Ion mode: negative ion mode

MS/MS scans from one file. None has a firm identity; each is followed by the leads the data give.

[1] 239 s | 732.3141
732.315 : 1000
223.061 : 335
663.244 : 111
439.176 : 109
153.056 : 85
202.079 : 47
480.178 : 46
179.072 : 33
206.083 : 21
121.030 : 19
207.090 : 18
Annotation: Ranked ion formulas (unconfirmed): C39H46N3O11-, score 0.22. Small ions: 153.056 C8H9O3-.

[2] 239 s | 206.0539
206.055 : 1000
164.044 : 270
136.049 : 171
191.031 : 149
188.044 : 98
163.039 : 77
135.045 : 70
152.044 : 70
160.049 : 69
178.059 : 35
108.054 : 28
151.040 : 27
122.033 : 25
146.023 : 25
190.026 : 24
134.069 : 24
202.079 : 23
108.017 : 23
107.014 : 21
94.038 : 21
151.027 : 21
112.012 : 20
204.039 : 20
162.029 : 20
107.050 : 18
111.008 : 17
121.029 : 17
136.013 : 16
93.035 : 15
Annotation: Ion formula C11H9O4-; adduct and structure open. What was isolated is the M+1 isotope of that ion.

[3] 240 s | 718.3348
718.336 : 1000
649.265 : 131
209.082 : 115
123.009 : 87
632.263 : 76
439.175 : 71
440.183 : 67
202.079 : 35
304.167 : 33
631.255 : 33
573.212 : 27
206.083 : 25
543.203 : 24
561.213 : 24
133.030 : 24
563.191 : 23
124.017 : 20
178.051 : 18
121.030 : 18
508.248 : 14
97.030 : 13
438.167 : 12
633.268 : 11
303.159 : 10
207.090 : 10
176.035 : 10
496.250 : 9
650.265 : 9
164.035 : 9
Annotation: Ranked ion formulas (unconfirmed): C40H52N3O5S2-, score 0.46. Small ions: 97.030 C5H5O2-.

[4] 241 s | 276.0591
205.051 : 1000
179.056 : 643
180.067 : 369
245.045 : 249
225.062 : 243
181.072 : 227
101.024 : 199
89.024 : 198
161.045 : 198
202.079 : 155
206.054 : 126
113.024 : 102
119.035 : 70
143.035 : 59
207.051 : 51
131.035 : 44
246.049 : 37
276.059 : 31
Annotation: Tentative composition C14H11O6-. What was isolated is the M+1 isotope of that ion.

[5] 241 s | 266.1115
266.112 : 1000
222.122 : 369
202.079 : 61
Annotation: Ion formula C14H17O5-; adduct and structure open. What was isolated is the M+1 isotope of that ion.

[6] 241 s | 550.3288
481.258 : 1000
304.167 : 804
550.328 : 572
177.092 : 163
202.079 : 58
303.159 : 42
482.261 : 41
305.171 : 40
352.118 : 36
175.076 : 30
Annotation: Ranked ion formulas (unconfirmed): C32H44N3O5-, score 0.58. If right, neutral C32H45N3O5, [M-H]-. If C32H44N3O5-: peaks explained: 304.167 C16H22N3O3-, 177.092 C11H13O2-.

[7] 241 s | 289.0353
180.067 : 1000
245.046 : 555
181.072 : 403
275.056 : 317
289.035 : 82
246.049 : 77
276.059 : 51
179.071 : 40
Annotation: Ion formula C14H9O7-; adduct and structure open. A better scan would help confirm this. Much of the strong signal is not assigned to this ion.

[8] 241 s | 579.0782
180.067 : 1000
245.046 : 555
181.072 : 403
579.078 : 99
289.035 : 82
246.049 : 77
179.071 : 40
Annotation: Ion formula C28H19O14-; adduct and structure open. A better scan would help confirm this. Much of the strong signal is not assigned to this ion.
